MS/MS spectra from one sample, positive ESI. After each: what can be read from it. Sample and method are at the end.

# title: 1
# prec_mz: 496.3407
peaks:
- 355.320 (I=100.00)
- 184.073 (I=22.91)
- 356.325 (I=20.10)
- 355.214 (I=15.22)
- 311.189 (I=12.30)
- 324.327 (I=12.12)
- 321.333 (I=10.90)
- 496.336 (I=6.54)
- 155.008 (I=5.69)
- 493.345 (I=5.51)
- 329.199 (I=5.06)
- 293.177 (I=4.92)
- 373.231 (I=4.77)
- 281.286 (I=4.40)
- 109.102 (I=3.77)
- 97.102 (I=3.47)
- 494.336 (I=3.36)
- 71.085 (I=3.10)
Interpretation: Fragments: 324.327 C21H42NO+, 184.073 C5H15NO4P+. Ion formula C24H51NO7P+; adduct and structure open. Observed at 7.9 min.

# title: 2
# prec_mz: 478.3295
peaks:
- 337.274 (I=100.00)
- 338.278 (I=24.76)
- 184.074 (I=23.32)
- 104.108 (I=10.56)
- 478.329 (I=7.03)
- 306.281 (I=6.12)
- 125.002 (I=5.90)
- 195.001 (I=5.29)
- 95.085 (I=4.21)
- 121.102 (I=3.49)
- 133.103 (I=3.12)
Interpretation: Ion formula C24H49NO6P+; adduct and structure open. Class: Glycerophospholipids. A better scan would help confirm this. Estimated probability 0.98. Observed at 6.7 min.

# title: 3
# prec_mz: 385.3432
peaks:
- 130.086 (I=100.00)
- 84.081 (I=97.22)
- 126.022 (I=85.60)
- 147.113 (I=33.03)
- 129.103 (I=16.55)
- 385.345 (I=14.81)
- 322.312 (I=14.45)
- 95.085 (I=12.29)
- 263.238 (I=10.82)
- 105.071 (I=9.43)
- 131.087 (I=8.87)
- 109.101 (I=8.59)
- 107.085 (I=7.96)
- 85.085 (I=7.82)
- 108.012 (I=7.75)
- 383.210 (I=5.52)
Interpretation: Peaks explained: 130.086 C6H12NO2+, 84.081 C5H10N+. Tentatively Lys-C16:0, CCCCCCCCCCCCCCCC(=O)NC(CCCCN)C(=O)O or a related isomer (C22H44N2O3, [M+H]+). Class: Carboxylic acids and derivatives. Estimated probability 0.54. Observed at 6.9 min.
Candidates for C22H44N2O3 [M+H]+, with the chance of each: 0.54 Lys-C16:0, CCCCCCCCCCCCCCCC(=O)NC(CCCCN)C(=O)O | 0.46 none of these

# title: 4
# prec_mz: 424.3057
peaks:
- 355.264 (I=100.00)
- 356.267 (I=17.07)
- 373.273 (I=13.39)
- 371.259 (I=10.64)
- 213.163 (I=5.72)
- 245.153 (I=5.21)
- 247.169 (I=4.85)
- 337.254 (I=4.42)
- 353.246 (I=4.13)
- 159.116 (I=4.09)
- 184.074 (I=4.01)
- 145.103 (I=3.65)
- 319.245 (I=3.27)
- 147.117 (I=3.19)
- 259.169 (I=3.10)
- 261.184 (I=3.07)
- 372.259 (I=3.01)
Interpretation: Ion formula probably C24H42NO5+. Observed at 5.7 min.

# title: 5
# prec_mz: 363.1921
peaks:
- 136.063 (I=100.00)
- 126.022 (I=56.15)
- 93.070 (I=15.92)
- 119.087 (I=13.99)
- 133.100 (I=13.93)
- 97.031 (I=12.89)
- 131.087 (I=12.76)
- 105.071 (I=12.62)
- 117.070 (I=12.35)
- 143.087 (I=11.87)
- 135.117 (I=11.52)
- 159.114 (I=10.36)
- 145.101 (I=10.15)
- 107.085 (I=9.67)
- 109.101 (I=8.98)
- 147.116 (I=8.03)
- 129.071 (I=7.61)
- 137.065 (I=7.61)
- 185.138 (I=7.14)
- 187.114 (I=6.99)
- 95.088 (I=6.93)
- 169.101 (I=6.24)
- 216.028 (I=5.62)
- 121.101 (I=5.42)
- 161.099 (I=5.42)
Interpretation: Small ions: 145.101 C11H13+, 136.063 C5H6N5+, 135.117 C10H15+, 117.070 C9H9+, 109.101 C8H13+, 93.070 C7H9+. Possible markers: 136.063 (protonated adenine). No formula scored well. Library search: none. Observed at 6.6 min.

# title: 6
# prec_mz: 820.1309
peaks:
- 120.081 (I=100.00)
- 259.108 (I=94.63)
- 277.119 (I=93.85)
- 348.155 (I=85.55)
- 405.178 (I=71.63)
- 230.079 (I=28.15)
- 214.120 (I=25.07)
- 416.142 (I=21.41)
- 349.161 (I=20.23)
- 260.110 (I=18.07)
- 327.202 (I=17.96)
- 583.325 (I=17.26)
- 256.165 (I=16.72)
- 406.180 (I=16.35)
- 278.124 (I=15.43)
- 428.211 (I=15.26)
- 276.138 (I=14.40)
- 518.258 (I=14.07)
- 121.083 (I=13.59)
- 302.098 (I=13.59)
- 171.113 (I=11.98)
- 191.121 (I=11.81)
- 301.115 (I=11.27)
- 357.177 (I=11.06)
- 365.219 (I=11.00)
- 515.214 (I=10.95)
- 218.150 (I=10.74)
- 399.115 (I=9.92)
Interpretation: Small ions: 171.113 C8H15N2O2+, 120.081 C8H10N+. Possible markers: 120.081 (phenylalanine immonium). No formula scored well. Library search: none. Observed at 4.8 min.

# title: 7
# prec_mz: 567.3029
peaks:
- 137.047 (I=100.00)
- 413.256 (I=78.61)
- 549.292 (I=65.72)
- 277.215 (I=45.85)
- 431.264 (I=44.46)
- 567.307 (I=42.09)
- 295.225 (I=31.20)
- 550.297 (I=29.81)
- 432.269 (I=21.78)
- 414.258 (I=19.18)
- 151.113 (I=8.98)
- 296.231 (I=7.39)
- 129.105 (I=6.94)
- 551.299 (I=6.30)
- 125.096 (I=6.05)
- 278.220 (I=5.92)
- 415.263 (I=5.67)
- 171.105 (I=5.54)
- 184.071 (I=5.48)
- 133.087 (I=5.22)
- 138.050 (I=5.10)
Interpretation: Mass differences fit H2O to 549.292. Small ions: 137.047 C5H5N4O+. No formula scored well. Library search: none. Observed at 5.0 min.

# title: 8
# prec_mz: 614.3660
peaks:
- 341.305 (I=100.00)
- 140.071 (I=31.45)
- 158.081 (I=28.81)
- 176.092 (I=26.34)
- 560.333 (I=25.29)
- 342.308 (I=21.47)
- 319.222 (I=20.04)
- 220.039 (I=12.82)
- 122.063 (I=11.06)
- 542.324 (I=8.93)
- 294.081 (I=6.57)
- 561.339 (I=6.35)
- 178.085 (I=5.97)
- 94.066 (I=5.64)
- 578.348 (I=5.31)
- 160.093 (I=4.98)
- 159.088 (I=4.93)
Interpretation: Small ions: 140.071 C7H10NO2+, 94.066 C6H8N+. No formula scored well. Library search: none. Observed at 7.5 min.

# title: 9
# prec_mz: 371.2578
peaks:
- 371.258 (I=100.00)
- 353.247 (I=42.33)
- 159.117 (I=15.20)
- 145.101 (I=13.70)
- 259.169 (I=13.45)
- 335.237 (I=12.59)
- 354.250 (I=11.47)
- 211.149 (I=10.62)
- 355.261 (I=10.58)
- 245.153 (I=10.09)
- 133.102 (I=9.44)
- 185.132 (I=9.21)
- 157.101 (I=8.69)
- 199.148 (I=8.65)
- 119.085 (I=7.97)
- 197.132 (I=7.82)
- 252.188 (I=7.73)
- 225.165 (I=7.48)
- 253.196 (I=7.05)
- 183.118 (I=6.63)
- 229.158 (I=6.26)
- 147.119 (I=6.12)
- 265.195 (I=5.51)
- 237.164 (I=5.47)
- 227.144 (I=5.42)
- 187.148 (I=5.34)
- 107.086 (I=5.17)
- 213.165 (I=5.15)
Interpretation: Mass differences fit H2O to 353.247, 2 H2O to 335.237. Fragment formulas: 159.117 C12H15+, 145.101 C11H13+. Ion formula C24H35O3+; adduct and structure open. Class: Steroids and steroid derivatives. Possibly formed in the source. Estimated probability 0.98. Observed at 5.7 min.

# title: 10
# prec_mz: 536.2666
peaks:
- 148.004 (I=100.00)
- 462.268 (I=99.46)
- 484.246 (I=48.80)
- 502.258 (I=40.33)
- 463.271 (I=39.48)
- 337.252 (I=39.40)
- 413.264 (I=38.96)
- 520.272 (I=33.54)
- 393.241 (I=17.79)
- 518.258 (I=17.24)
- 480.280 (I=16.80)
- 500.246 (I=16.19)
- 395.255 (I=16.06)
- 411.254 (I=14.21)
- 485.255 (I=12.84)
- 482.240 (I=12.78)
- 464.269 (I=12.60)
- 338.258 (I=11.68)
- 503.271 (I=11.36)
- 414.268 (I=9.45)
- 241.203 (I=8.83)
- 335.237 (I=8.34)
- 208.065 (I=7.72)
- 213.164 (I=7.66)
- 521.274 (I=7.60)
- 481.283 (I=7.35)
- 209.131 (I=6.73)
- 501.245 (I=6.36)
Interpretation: Mass differences fit H2O to 518.258, 2 H2O to 500.246, C2H2O3 to 462.268. Tentatively CC(CCC(=O)NCCS(=O)(=O)O)C1CCC2C3C(O)CC4CC(O)CCC4(C)C3CC(=O)C12C or a related isomer (C26H43NO7S, [M+Na]+). Estimated probability 0.57. Observed at 4.9 min.

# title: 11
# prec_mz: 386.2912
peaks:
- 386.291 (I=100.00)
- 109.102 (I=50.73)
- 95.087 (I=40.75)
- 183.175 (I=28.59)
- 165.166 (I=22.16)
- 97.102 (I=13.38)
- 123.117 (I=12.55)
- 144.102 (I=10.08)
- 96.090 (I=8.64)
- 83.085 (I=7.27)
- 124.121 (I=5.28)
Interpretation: Likely formula C21H39NO5 ([M+H]+, ion C21H40NO5+). Estimated probability 0.83. Observed at 5.9 min.

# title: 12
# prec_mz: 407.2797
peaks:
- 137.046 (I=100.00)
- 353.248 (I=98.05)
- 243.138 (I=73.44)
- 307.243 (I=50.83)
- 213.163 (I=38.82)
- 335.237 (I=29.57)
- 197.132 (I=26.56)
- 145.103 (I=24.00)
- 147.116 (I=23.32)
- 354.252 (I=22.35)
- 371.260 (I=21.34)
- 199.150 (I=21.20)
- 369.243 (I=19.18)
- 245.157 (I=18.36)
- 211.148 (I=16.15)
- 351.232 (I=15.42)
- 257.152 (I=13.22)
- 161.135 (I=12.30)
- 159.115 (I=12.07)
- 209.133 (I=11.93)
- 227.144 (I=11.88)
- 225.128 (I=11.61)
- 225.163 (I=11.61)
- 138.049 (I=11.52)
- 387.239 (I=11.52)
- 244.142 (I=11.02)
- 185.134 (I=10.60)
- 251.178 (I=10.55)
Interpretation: Mass differences fit 2 H2O to 371.260, 3 H2O to 353.248. Ion formula C24H39O5+; adduct and structure open. This ion alone may not settle the call. Observed at 5.4 min.

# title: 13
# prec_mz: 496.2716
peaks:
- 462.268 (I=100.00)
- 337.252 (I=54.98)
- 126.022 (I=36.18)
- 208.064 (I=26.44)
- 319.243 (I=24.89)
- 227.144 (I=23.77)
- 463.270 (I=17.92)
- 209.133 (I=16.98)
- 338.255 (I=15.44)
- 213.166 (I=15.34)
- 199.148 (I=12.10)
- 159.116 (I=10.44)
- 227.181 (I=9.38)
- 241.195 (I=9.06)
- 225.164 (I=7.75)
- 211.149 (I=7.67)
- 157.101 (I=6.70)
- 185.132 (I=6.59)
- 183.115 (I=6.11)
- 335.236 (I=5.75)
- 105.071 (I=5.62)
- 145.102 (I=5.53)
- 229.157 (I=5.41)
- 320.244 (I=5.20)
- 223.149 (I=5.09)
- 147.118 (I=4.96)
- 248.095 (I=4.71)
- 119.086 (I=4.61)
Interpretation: Ion formula probably C26H42NO6S+. Observed at 4.9 min.

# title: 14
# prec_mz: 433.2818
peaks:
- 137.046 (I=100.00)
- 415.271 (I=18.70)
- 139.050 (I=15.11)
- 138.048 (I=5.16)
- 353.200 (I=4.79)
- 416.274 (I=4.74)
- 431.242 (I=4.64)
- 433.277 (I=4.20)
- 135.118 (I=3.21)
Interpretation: Mass differences fit H2O to 415.271. Fragment formulas: 415.271 C23H35N4O3+, 137.046 C5H5N4O+. Ion formula probably C23H37N4O4+. Estimated probability 0.61. Observed at 5.9 min.

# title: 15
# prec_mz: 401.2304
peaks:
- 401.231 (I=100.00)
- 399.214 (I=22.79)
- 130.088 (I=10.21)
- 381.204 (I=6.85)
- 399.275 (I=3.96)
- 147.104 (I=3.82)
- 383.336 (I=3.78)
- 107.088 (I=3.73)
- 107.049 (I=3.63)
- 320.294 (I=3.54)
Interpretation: Ion formula probably C22H34NaO5+. Observed at 5.6 min.

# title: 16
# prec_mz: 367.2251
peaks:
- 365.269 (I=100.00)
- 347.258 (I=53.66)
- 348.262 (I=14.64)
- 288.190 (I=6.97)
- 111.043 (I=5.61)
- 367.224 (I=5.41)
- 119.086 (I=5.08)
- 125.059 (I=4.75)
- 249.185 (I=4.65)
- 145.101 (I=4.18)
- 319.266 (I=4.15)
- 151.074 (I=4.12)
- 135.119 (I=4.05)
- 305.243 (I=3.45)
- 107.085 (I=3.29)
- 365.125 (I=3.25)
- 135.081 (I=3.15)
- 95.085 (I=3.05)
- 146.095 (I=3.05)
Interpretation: Ion formula probably C22H32NaO3+. A better scan would help confirm this. Some main peaks are unassigned, so the spectrum may be mixed. Observed at 7.3 min.

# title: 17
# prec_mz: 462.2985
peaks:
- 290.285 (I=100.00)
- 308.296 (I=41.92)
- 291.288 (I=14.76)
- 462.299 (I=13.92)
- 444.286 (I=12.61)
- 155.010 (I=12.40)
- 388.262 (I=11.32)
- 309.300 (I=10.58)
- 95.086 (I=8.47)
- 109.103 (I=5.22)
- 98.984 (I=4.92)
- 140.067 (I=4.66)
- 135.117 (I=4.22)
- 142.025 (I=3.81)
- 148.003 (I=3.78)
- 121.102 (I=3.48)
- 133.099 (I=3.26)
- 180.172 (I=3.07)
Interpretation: Probably LPE O-18:3, C23H44NO6P, as [M+H]+. Estimated probability 0.89. Observed at 6.9 min.

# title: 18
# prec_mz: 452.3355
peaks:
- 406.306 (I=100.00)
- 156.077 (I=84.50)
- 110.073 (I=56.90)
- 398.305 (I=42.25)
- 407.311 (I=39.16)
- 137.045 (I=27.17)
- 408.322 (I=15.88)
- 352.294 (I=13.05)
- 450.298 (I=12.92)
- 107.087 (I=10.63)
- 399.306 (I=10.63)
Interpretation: Mass differences fit 3 H2O to 398.305. Small ions: 156.077 C6H10N3O2+. No formula scored well. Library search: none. Observed at 5.0 min.

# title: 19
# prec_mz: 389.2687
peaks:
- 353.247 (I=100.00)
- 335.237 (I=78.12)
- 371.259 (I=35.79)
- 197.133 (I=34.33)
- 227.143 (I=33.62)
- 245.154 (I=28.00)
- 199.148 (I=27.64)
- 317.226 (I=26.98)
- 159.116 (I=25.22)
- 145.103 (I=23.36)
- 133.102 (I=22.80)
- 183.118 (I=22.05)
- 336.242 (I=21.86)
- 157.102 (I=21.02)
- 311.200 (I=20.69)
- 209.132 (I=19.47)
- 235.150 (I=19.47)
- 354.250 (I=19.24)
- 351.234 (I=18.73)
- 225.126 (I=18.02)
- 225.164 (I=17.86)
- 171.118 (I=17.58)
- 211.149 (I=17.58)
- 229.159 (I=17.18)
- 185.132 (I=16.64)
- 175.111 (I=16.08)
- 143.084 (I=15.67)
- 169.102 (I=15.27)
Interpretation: Mass differences fit H2O to 371.259, 2 H2O to 353.247, 3 H2O to 335.237. Peaks explained: 371.259 C24H35O3+, 353.247 C24H33O2+, 335.237 C24H31O+. [M+H-H2O]+ of C24H38O5; best candidate, uncertain: 7-Ketodeoxycholic acid, CC(CCC(=O)O)C1CCC2C3C(=O)CC4CC(O)CCC4(C)C3CC(O)C12C. Class: Steroids and steroid derivatives. Estimated probability 0.68. Observed at 5.4 min.
Candidates, with the chance of each: 0.68 7-Ketodeoxycholic acid, CC(CCC(=O)O)C1CCC2C3C(=O)CC4CC(O)CCC4(C)C3CC(O)C12C as [M+H-H2O]+ | 0.04 CC(CCC(=O)O)C1CCC2C3=CCC4CC(O)CCC4(C)C3=CC(O)C21C as [M+H]+ | 0.28 none of these

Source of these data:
Source given for the study: food metagenome
MS platform: maXis
Extract: ethanol
Method: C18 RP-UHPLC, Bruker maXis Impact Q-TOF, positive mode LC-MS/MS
Material: food and beverage
Project: Global Foodomics dataset 3500
